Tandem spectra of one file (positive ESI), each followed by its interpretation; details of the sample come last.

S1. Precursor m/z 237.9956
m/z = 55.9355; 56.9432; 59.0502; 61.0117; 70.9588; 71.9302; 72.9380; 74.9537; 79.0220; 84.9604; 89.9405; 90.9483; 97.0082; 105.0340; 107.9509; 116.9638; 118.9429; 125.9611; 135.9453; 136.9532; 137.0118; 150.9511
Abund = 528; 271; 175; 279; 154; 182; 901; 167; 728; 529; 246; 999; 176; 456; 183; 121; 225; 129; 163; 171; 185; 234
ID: Likely inorganic or metal-containing ion. Eluted at 1.1 min.

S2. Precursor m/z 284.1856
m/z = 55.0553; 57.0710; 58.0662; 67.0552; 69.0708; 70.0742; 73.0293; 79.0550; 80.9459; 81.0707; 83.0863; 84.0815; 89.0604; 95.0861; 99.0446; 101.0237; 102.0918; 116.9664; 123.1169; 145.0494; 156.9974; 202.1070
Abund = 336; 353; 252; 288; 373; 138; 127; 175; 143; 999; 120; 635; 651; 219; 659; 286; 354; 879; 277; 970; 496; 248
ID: Tentative composition C15H26NO4+. Eluted at 0.9 min.
Assigned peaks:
123.1169 C9H15+
102.0918 C5H12NO+
101.0237 C4H5O3+
99.0446 C5H7O2+
95.0861 C7H11+
84.0815 C5H10N+
83.0863 C6H11+
81.0707 C6H9+
79.0550 C6H7+
73.0293 C3H5O2+
69.0708 C5H9+
67.0552 C5H7+
58.0662 C3H8N+
57.0710 C4H9+
55.0553 C4H7+

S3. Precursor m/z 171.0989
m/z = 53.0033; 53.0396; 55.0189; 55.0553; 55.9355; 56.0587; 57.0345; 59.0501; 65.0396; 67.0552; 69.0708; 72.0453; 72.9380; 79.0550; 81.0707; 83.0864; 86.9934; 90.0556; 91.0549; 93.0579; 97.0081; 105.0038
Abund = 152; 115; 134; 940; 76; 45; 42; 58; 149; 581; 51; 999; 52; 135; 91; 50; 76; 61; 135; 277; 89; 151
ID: Formula: undetermined. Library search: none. Eluted at 1.6 min.

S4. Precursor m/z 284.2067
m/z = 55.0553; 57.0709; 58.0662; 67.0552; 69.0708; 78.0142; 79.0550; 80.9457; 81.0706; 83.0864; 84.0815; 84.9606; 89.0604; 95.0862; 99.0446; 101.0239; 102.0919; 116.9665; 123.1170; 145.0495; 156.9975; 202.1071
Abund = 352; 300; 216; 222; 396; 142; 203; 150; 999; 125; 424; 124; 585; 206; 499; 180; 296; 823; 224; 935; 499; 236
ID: Tentative composition C12H30NO6+. The call may need more than this one scan. Eluted at 0.9 min.
Assigned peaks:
145.0495 C6H9O4+
123.1170 C9H15+
101.0239 C4H5O3+
99.0446 C5H7O2+
95.0862 C7H11+
89.0604 C4H9O2+
83.0864 C6H11+
81.0706 C6H9+
79.0550 C6H7+
69.0708 C5H9+
67.0552 C5H7+
57.0709 C4H9+
55.0553 C4H7+

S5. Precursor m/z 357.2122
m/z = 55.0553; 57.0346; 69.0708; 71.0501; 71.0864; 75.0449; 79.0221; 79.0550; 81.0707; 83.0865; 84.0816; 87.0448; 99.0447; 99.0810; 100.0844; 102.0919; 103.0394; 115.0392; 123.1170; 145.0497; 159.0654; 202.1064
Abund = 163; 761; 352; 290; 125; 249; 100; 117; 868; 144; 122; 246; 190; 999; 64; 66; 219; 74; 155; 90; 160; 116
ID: Low-mass fragments fit 115.0392 C5H7O3+, 103.0394 C4H7O3+, 102.0919 C5H12NO+, 99.0810 C6H11O+, 99.0447 C5H7O2+, 87.0448 C4H7O2+, 84.0816 C5H10N+, 83.0865 C6H11+, 81.0707 C6H9+, 79.0550 C6H7+, 75.0449 C3H7O2+, 71.0864 C5H11+, 71.0501 C4H7O+, 69.0708 C5H9+. Formula: undetermined. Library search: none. Eluted at 1.1 min.

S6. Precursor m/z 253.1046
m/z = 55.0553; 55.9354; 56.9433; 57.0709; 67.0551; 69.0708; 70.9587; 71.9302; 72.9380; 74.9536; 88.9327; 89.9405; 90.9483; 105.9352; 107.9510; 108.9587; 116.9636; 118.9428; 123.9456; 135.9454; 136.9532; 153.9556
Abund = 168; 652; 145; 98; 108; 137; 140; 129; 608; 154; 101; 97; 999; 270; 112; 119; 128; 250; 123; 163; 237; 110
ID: Tentative composition C11H18NaO5+. The call may need more than this one scan. Much of the strong signal is not assigned to this ion. Eluted at 1.2 min.

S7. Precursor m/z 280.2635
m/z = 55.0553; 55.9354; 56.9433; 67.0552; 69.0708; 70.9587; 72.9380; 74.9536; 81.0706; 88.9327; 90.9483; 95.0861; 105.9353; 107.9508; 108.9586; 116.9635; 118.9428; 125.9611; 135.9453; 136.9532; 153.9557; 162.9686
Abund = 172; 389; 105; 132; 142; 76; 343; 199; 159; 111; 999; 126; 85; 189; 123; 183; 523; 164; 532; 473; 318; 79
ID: Low-mass fragments fit 95.0861 C7H11+, 81.0706 C6H9+, 69.0708 C5H9+, 67.0552 C5H7+. Formula: undetermined. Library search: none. Eluted at 1.2 min.

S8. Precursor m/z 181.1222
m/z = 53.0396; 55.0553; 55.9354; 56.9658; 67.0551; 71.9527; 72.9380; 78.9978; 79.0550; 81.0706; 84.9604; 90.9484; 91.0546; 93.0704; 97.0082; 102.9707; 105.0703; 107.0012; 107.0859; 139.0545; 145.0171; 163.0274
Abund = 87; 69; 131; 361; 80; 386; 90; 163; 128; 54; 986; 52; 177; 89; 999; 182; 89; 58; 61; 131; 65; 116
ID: Tentative composition C11H17O2+. The call may need more than this one scan. Much of the strong signal is not assigned to this ion. Eluted at 1.5 min.

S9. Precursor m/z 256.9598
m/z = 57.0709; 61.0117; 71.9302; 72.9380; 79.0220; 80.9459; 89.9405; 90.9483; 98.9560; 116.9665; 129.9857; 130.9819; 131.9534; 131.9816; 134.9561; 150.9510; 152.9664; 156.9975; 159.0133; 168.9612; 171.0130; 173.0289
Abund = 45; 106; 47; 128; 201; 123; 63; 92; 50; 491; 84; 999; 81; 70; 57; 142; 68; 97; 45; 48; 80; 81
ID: Likely inorganic or metal-containing ion. Eluted at 1.3 min.

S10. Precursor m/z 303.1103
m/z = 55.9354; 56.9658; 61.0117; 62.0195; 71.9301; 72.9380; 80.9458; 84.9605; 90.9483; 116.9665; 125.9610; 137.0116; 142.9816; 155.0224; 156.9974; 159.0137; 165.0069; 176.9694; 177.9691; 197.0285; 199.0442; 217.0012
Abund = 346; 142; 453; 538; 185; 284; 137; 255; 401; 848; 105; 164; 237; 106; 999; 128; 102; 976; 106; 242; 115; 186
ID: Formula: undetermined. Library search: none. Eluted at 1.5 min.

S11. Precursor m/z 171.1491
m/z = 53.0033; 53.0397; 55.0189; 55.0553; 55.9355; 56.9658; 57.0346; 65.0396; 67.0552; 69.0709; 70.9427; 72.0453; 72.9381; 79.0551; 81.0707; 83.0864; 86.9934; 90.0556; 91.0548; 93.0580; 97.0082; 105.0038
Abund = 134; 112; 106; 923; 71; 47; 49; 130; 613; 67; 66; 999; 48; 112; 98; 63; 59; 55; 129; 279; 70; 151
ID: Ion C9H19N2O+, likely [M+H]+ of C9H18N2O; structure open. Eluted at 1.5 min.
Assigned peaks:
93.0580 C6H7N+•
91.0548 C7H7+
83.0864 C6H11+
81.0707 C6H9+
79.0551 C6H7+
72.0453 C3H6NO+
69.0709 C5H9+
67.0552 C5H7+
65.0396 C5H5+
57.0346 C3H5O+
55.0553 C4H7+
55.0189 C3H3O+
53.0397 C4H5+
53.0033 C3HO+

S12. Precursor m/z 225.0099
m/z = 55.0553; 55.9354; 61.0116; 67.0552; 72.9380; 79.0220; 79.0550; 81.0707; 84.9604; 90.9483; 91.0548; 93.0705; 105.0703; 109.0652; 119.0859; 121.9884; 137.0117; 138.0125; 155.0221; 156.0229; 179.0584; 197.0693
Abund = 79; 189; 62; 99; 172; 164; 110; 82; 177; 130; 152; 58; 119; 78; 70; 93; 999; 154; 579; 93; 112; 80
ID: Tentative composition C7H10KN2O2S+. Eluted at 1.1 min.
Assigned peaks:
155.0221 C4H8KN2O2+
137.0117 C4H6KN2O+
109.0652 C7H9O+
93.0705 C7H9+
91.0548 C7H7+
81.0707 C6H9+
79.0550 C6H7+
79.0220 C2H7OS+
67.0552 C5H7+
61.0116 C2H5S+
55.0553 C4H7+

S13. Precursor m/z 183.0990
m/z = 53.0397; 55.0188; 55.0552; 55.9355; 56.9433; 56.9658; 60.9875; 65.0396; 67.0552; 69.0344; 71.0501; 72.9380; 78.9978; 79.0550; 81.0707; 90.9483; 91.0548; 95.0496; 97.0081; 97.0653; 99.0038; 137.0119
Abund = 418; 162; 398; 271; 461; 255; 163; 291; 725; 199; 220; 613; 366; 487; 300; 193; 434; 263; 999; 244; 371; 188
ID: Formula: undetermined. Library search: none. Eluted at 1.1 min.

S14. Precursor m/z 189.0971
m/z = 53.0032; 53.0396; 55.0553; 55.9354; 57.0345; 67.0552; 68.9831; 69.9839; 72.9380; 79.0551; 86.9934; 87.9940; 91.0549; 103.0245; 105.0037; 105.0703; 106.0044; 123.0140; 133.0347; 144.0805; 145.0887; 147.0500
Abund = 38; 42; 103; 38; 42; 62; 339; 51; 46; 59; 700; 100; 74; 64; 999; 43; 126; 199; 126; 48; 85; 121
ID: Losses from the precursor: C4H8 to 133.0347. Formula: undetermined. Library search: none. Eluted at 1.1 min.

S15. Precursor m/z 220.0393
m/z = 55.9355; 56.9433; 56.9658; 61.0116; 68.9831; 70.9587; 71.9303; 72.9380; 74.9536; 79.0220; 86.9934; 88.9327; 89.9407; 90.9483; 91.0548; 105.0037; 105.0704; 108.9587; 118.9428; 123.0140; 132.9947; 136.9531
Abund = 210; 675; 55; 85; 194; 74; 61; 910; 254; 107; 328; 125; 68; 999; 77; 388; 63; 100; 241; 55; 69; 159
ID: Likely inorganic or metal-containing ion. Eluted at 1.1 min.

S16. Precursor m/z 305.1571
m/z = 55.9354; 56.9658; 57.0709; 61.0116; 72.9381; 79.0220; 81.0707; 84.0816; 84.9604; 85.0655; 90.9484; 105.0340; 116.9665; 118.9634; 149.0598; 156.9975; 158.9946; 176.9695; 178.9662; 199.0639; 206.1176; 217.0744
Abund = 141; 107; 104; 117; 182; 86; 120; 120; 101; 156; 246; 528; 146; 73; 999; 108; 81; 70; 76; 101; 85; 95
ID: Low-mass fragments fit 85.0655 C5H9O+, 84.0816 C5H10N+, 81.0707 C6H9+. Formula: undetermined. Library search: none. Eluted at 1.1 min.

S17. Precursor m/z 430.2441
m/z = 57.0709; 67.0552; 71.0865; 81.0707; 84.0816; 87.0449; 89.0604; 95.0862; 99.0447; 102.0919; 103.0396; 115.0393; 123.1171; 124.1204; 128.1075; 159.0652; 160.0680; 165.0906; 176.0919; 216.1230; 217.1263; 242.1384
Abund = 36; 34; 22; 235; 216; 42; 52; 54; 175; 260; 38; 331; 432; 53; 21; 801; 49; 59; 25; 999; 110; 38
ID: The ion is C21H36NO8+. Likely class: Carboxylic acids and derivatives. Eluted at 1.2 min.
Assigned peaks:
159.0652 C7H11O4+
123.1171 C9H15+
115.0393 C5H7O3+
102.0919 C5H12NO+
99.0447 C5H7O2+
95.0862 C7H11+
89.0604 C4H9O2+
87.0449 C4H7O2+
84.0816 C5H10N+
81.0707 C6H9+

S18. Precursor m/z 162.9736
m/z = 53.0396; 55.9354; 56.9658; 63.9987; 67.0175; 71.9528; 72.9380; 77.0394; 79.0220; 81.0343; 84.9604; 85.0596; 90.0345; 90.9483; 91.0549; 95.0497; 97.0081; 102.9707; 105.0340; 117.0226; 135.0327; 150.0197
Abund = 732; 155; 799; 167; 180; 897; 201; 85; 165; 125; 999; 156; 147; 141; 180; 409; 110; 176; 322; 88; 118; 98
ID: Formula: undetermined. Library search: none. Eluted at 1.6 min.

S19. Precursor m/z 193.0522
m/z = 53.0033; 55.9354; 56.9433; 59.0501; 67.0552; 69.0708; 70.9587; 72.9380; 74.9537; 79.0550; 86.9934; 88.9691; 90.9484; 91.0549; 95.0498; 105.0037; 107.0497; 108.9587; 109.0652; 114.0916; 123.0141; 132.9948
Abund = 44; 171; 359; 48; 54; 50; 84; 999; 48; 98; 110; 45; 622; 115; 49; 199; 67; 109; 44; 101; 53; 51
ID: Likely iron adduct ion: FeC6H17O3+. Eluted at 1.3 min.

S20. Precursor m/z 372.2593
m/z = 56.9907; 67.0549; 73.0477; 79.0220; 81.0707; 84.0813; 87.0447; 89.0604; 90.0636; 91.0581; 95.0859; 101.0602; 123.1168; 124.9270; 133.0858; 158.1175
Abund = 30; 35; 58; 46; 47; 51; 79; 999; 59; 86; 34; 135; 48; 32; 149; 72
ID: Ion C16H38NO8+, likely [M+NH4]+ of C16H34O8; structure open. Eluted at 1.0 min.
Structure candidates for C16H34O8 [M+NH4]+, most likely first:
CCOCCOCCOCCOCCOCCOCCOCCO (19%)
CC(C)(C)OOCCOCCOCCOCCOCCOCCO (in silico) (9%)
something else (72%)
Assigned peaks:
133.0858 C6H13O3+
123.1168 C9H15+
101.0602 C5H9O2+
89.0604 C4H9O2+
87.0447 C4H7O2+
81.0707 C6H9+

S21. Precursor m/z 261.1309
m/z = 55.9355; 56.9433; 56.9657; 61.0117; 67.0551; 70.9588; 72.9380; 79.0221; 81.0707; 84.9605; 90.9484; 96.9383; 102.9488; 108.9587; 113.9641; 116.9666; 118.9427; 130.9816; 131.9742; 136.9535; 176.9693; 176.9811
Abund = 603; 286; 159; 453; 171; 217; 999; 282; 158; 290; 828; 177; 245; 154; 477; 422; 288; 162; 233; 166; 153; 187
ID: Tentative composition C10H22NaO6+. This ion alone may not settle the call. Much of the strong signal is not assigned to this ion. Eluted at 1.0 min.

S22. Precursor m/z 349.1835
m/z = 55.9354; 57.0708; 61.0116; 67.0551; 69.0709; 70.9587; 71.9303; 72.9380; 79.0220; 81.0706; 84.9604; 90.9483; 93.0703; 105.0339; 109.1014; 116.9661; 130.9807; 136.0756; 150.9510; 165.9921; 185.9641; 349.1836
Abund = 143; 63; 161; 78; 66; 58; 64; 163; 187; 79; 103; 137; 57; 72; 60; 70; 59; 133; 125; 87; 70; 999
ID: Tentative composition C14H30NaO8+. This ion alone may not settle the call. Much of the strong signal is not assigned to this ion. Eluted at 1.2 min.

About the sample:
Source: Desmonostoc muscorum
MS platform: Q Exactive Focus
Preparation in this study: SPE fractionation with n-hexane, ethyl acetate and methanol; analysed on a Q Exactive Focus.
Sample metadata: method: Q Exactive Focus; material: cyanobacterial biomass extract; strain: LEGE 12446
Dataset: Desmonostoc muscorum LEGE 12446
Repository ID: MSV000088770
